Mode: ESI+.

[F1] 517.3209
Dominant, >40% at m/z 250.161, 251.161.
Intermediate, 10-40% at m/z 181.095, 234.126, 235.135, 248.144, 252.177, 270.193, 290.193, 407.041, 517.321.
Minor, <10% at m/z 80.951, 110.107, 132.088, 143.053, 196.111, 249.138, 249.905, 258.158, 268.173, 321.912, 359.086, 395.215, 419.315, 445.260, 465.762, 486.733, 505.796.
C36H41N2O+; most likely C36H40N2O as [M+H]+. No structure assigned. This scan alone may not settle the call. Confidence 0.72. Observed at 638 s.

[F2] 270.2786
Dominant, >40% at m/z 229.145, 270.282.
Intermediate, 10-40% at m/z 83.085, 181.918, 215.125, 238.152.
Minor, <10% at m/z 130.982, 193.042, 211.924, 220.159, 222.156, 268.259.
Ion formula probably C17H36NO+. This scan alone may not settle the call. Observed at 647 s.

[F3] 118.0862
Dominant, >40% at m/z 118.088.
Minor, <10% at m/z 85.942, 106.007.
The ion is C5H12NO2+. This scan alone may not settle the call. Observed at 635 s.

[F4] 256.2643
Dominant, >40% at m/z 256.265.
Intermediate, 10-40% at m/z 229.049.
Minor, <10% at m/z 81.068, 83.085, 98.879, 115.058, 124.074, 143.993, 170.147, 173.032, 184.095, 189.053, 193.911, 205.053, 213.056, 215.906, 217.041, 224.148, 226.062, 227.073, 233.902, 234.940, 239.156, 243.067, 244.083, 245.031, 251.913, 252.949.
Ion formula probably C16H34NO+. This scan alone may not settle the call. Observed at 627 s.

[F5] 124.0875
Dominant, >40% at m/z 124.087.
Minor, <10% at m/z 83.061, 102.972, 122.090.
Ion formula probably C6H10N3+. Confidence 0.53. Observed at 634 s.

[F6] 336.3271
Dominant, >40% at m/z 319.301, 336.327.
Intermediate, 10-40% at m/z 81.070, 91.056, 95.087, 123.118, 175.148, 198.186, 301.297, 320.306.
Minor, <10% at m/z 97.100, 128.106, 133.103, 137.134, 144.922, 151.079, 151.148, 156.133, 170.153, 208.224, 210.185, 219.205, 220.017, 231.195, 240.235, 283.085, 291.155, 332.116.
Neutral losses: NH3 to 319.301. Ion formula probably C22H42NO+. Confidence 0.61. Observed at 639 s.

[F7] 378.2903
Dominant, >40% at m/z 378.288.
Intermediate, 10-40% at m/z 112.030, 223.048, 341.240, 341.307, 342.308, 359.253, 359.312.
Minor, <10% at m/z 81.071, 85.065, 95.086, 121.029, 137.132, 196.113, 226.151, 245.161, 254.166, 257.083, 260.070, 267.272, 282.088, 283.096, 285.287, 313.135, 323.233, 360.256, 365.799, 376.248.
Fragments with one fitting formula: 95.086 C7H11+, 81.071 C6H9+. Observed at 626 s.

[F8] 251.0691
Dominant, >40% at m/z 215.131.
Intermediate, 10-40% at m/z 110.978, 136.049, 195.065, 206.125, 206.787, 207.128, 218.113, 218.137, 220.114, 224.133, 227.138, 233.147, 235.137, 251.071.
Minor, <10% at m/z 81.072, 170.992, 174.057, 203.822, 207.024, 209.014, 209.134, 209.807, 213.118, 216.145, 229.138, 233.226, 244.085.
Ion formula probably C14H12NaO3+. This ion alone may not settle the call. Some main peaks are unassigned, so the spectrum may be mixed. Observed at 621 s.

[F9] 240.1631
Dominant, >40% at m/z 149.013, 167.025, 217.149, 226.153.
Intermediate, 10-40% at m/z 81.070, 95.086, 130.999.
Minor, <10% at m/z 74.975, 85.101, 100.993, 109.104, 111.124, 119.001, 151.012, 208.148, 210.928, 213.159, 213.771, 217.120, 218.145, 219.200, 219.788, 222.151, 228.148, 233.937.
Unknown. Observed at 623 s.

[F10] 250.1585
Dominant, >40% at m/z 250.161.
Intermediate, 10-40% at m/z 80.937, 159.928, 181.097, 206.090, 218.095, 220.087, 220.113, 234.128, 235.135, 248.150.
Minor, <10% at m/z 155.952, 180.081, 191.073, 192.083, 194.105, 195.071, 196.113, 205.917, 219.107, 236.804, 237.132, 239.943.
C18H20N+; most likely C18H19N as [M+H]+. No structure assigned. Observed at 652 s.

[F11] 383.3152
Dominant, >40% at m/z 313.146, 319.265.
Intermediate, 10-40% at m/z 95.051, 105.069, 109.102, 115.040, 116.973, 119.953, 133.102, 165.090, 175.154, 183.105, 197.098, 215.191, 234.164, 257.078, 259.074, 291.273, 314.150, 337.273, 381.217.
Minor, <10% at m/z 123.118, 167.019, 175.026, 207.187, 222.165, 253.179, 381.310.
Neutral losses: C2H6O to 337.273. Ion formula probably C23H43O4+. Observed at 647 s.

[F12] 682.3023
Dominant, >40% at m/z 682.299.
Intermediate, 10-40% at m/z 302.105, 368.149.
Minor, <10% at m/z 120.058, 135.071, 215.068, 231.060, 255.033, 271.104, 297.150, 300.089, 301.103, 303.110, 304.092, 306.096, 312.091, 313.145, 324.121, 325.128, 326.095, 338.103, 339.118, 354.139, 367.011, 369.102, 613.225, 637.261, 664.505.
Ranked ion formulas (unconfirmed): C40H44NO9+, score 0.17. Observed at 646 s.

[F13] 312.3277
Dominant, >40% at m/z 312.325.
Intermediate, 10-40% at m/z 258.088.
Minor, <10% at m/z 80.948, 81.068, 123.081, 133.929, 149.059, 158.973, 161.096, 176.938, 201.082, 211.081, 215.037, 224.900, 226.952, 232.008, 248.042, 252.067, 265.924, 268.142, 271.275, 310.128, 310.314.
Ion formula probably C20H42NO+. This scan alone may not settle the call. Observed at 651 s.

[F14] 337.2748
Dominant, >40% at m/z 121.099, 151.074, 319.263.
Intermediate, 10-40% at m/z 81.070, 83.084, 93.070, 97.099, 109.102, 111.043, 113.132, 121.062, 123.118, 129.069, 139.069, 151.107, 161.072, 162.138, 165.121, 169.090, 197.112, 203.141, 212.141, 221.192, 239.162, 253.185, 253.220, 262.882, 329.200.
Neutral losses: H2O to 319.263. Ion formula probably C21H37O3+. Observed at 621 s.

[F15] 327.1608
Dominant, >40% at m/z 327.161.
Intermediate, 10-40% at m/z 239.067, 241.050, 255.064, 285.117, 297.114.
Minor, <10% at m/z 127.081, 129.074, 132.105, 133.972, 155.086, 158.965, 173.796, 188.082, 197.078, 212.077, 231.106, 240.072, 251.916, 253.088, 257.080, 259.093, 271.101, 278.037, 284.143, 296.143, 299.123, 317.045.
Ion formula probably C20H23O4+. This scan alone may not settle the call. Observed at 644 s.

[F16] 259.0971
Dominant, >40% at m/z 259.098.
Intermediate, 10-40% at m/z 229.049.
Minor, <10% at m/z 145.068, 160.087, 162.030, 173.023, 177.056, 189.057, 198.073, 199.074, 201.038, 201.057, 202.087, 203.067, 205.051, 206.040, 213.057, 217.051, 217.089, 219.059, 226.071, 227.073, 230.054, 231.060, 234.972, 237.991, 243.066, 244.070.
Neutral losses: C3H6 to 217.051. The ion is C15H15O4+. This scan alone may not settle the call. Observed at 654 s.

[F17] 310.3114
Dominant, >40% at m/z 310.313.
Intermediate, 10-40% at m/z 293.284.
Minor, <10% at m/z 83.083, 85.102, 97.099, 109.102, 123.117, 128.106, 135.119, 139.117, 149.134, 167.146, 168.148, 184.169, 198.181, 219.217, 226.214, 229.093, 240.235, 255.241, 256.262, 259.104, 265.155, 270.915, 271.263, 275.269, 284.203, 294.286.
Neutral losses: NH3 to 293.284. Ion formula probably C20H40NO+. Observed at 626 s.

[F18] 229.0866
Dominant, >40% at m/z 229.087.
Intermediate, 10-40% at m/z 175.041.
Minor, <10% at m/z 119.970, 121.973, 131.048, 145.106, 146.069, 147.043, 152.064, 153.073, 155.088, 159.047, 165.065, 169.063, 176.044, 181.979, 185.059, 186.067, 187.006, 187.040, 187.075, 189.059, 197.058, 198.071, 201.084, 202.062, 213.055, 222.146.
Neutral losses: C3H6 to 187.040. The ion is C14H13O3+. This scan alone may not settle the call. Observed at 643 s.

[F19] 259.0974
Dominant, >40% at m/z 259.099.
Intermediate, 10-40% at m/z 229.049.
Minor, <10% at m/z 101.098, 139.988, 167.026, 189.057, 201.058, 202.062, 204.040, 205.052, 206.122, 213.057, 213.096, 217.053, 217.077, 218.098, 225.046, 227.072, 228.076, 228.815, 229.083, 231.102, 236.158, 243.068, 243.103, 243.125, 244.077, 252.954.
Neutral losses: CH4O to 227.072, C2H6O to 213.057. C15H15O4+; most likely C15H14O4 as [M+H]+. No structure assigned. Observed at 620 s.

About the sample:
Organism or sample type: Citrus sinensis
Instrument: maXis 4G
Study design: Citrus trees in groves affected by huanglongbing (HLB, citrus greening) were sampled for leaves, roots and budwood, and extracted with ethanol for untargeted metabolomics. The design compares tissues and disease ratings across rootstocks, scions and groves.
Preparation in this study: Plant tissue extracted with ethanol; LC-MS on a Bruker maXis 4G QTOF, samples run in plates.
Sample metadata: material: Roots; hlb disease rating: 3.5; strain: Hamlin; genotype: rootstock: Swingle
Data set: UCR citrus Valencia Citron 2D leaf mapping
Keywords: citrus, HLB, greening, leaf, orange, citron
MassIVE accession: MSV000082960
